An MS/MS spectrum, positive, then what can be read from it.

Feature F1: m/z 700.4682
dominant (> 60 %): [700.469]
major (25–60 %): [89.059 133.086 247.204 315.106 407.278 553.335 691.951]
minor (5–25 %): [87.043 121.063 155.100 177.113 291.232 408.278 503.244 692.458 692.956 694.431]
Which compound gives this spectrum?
Low-mass fragments fit 133.086 C6H13O3+, 89.059 C4H9O2+, 87.043 C4H7O2+. Commonly read as 133.086 (polyethylene glycol unit), 89.059 (polyethylene glycol unit), though other structures fit. No formula scored well. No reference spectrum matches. RT 6.2 min.

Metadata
Organism or sample type: Homo sapiens
MS platform: maXis
Study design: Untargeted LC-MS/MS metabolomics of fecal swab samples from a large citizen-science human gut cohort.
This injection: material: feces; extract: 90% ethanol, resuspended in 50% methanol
Data set: AmericanGut3K dataset
Tags: Fecal
MassIVE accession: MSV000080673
